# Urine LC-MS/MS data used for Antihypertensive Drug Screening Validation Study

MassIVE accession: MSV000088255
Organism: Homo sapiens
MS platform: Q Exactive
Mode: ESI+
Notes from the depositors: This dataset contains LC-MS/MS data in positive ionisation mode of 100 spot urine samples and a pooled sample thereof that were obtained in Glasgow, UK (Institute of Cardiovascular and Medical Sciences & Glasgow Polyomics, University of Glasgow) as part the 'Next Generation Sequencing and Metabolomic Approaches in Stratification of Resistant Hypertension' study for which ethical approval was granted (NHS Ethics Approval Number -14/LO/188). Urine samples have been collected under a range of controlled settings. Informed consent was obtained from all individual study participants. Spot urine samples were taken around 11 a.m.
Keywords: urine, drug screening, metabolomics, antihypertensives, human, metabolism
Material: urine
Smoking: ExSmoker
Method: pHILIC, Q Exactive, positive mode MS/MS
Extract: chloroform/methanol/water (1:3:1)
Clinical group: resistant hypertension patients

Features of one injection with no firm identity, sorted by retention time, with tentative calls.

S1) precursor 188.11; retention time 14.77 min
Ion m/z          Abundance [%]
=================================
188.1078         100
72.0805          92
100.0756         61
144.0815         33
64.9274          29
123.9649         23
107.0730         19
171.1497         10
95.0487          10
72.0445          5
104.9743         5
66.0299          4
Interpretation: Low-mass fragments fit 100.0756 C5H10NO+, 72.0805 C4H10N+, 72.0445 C3H6NO+.

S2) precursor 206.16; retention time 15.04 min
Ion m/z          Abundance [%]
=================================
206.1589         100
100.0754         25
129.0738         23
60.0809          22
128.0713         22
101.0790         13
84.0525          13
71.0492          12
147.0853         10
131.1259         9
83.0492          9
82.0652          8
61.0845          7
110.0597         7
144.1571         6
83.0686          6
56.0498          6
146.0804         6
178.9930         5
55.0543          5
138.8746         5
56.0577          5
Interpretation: No annotation.

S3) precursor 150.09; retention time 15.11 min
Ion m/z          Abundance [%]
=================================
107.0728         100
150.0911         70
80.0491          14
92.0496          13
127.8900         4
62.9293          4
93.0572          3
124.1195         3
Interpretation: Low-mass fragments fit 92.0496 C6H6N+, 80.0491 C5H6N+.

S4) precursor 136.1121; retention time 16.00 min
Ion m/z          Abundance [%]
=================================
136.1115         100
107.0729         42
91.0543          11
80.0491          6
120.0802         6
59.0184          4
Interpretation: Low-mass fragments fit 91.0543 C7H7+, 80.0491 C5H6N+. Commonly read as 91.0543 (benzyl or tropylium), though other structures fit.

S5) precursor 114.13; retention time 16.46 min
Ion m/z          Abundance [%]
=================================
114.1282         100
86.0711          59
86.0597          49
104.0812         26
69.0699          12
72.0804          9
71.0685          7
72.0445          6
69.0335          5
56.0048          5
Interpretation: Unassigned.

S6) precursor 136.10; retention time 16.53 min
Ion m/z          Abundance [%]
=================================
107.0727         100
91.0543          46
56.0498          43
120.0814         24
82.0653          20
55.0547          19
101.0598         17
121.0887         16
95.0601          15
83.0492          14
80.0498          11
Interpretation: Low-mass fragments fit 95.0601 C5H7N2+, 91.0543 C7H7+, 82.0653 C5H8N+, 80.0498 C5H6N+. Commonly read as 91.0543 (benzyl or tropylium), though other structures fit.

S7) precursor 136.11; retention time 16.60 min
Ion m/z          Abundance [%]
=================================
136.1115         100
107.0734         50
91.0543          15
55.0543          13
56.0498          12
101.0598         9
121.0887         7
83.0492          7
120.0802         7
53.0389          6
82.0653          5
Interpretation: Low-mass fragments fit 56.0498 C3H6N+, 55.0543 C4H7+.

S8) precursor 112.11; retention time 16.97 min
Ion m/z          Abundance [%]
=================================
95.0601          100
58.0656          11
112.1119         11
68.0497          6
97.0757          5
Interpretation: No annotation.
